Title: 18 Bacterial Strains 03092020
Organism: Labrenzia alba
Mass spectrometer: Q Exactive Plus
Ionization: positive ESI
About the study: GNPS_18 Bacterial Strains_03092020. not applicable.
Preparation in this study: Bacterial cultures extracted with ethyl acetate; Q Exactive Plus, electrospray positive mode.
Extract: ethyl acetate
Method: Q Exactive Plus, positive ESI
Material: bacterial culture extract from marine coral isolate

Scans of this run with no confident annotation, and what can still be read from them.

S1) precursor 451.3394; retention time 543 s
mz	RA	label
55.0546	37	C4H7+
57.0702	51	C4H9+
67.0544	59	C5H7+
69.0700	62	C5H9+
81.0699	106	C6H9+
83.0856	61	C6H11+
93.0699	47	C7H9+
95.0856	122	C7H11+
97.1014	36	C7H13+
107.0856	38	C8H11+
109.1013	80	C8H13+
121.1013	36	C9H13+
123.1170	35	C9H15+
451.3389	999	C25H48NaO5+ precursor
Call: Tentative composition C25H48NaO5+. Another ion of the same compound would help confirm this. Confidence 0.87.

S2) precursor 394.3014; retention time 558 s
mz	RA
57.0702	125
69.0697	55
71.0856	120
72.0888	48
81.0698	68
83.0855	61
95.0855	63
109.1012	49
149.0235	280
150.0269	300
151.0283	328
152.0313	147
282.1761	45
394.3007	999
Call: Small ions: 109.1012 C8H13+, 95.0855 C7H11+, 83.0855 C6H11+, 81.0698 C6H9+, 71.0856 C5H11+, 69.0697 C5H9+, 57.0702 C4H9+.

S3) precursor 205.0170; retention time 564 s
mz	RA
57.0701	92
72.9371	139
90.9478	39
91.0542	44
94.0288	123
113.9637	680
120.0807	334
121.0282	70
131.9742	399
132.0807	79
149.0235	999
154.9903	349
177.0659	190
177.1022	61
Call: Unassigned.

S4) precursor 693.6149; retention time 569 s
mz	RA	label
69.0700	38
70.0652	782	C4H8N+
83.0855	36
115.0866	999	C5H11N2O+
116.0706	142	C5H10NO2+
133.0970	38
265.2520	35
361.3215	61	C23H41N2O+
379.3321	230	C23H43N2O2+
380.3160	87	C23H42NO3+
397.3424	154	C23H45N2O3+
411.3579	30
415.3531	31
693.6155	80	C42H81N2O5+ precursor
Call: Likely formula C42H80N2O5 ([M+H]+, ion C42H81N2O5+). Confidence 0.98.
Chance of each structure for C42H80N2O5 [M+H]+: CCCCCCCCCCCCCCCC(CC(=O)NC(CCCN)C(=O)O)OC(=O)CCCCCCCCCC1CC1CCCCCC 0.24; CCCCCCCCCC=CCCCCCCCC(=O)OC(CCCCCCCCC)CCCCCCCC(=O)NC(CCCN)C(=O)O 0.03; CCCCCCCCC=CCCCCCCCCC(=O)OC(CCCCCCCCCCCCCCC)CC(=O)NC(CCCN)C(=O)O (in silico) 0.03; none of these 0.70

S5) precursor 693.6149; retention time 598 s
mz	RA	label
69.0700	37
70.0652	744	C4H8N+
83.0855	40	C6H11+
95.0856	32
115.0865	999	C5H11N2O+
116.0705	147	C5H10NO2+
133.0969	32
265.2524	40
361.3215	61	C23H41N2O+
379.3320	237	C23H43N2O2+
380.3162	85	C23H42NO3+
397.3425	151	C23H45N2O3+
411.3583	32
693.6166	71	C42H81N2O5+ precursor
Call: Likely formula C42H80N2O5 ([M+H]+, ion C42H81N2O5+). Confidence 0.98.
Chance of each structure for C42H80N2O5 [M+H]+: CCCCCCCCCCCCCCCC(CC(=O)NC(CCCN)C(=O)O)OC(=O)CCCCCCCCCC1CC1CCCCCC 0.24; CCCCCCCCCC=CCCCCCCCC(=O)OC(CCCCCCCCC)CCCCCCCC(=O)NC(CCCN)C(=O)O 0.03; CCCCCCCCC=CCCCCCCCCC(=O)OC(CCCCCCCCCCCCCCC)CC(=O)NC(CCCN)C(=O)O (in silico) 0.03; none of these 0.70

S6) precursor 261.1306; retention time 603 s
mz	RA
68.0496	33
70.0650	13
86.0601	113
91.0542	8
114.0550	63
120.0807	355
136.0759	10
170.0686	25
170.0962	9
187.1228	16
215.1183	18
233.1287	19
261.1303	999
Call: Small ions: 120.0807 C8H10N+, 114.0550 C5H8NO2+, 86.0601 C4H8NO+, 68.0496 C4H6N+.

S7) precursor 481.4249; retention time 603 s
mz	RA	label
57.0702	361	C4H9+
67.0543	537	C5H7+
69.0699	646	C5H9+
81.0699	901	C6H9+
83.0855	503	C6H11+
93.0701	395	C7H9+
95.0856	999	C7H11+
97.1013	418	C7H13+
109.1011	586	C8H13+
121.1012	467	C9H13+
135.1167	367	C10H15+
417.3678	645
445.4042	619	C30H53O2+
449.3993	396	C29H53O3+
Call: A weak lead: FA 29:2;O2 methyl ester, C30H56O4, [M+H]+. Confidence 0.67.

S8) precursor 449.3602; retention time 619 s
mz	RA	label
55.0545	161	C4H7+
57.0702	199	C4H9+
67.0544	212	C5H7+
69.0700	245	C5H9+
71.0856	140	C5H11+
81.0698	333	C6H9+
83.0856	198	C6H11+
95.0856	398	C7H11+
97.1013	202	C7H13+
109.1011	247	C8H13+
121.1012	121	C9H13+
123.1168	129	C9H15+
417.3752	147
449.3585	999	C26H50NaO4+ precursor
Call: Tentative composition C26H50NaO4+. Another ion of the same compound would help confirm this. Confidence 0.90.

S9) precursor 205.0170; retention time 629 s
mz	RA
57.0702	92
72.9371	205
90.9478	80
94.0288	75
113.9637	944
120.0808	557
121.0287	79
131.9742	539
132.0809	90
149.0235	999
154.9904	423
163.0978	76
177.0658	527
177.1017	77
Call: Not annotated.

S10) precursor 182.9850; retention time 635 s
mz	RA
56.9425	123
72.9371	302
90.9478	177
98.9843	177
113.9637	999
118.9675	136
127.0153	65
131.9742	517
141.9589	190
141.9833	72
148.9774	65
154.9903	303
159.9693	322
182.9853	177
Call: Likely inorganic or metal-containing ion. Confidence 0.80.

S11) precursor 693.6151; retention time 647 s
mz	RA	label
69.0700	32
70.0652	620	C4H8N+
83.0855	39
95.0856	37
115.0866	999	C5H11N2O+
116.0706	115	C5H10NO2+
133.0970	40
265.2530	41	C18H33O+
361.3211	67	C23H41N2O+
379.3322	272	C23H43N2O2+
380.3163	97	C23H42NO3+
397.3425	165	C23H45N2O3+
411.3586	34
693.6179	95	C42H81N2O5+ precursor
Call: Likely formula C42H80N2O5 ([M+H]+, ion C42H81N2O5+). Confidence 0.98.
Chance of each structure for C42H80N2O5 [M+H]+: CCCCCCCCCCCCCCCC(CC(=O)NC(CCCN)C(=O)O)OC(=O)CCCCCCCCCC1CC1CCCCCC 0.24; CCCCCCCCCC=CCCCCCCCC(=O)OC(CCCCCCCCC)CCCCCCCC(=O)NC(CCCN)C(=O)O 0.03; CCCCCCCCC=CCCCCCCCCC(=O)OC(CCCCCCCCCCCCCCC)CC(=O)NC(CCCN)C(=O)O (in silico) 0.03; none of these 0.70

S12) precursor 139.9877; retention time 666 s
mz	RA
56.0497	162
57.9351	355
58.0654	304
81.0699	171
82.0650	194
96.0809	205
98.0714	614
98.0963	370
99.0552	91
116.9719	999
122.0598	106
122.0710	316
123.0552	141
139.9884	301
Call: Unknown.

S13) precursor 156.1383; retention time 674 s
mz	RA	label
55.0545	28
58.0654	999	C3H8N+
83.0492	95	C5H7O+
113.0462	29
115.0949	20
156.1385	325	C9H18NO+ precursor
Call: [M+H]+ of C9H17NO, probably Triacetonamine, CC1(C)CC(=O)CC(C)(C)N1. Likely class: Piperidines. Confidence 0.85.
Chance of each structure for C9H17NO [M+H]+: Triacetonamine, CC1(C)CC(=O)CC(C)(C)N1 0.85; none of these 0.15

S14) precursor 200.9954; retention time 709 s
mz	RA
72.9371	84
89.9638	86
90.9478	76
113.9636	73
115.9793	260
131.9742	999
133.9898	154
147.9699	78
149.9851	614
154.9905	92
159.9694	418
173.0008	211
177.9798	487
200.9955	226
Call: Likely inorganic or metal-containing ion. Confidence 0.80.

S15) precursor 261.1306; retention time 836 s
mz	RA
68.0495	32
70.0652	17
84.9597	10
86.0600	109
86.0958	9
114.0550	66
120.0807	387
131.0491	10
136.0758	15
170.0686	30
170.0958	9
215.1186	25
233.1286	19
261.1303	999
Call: Small ions: 120.0807 C8H10N+, 114.0550 C5H8NO2+, 86.0600 C4H8NO+, 68.0495 C4H6N+.
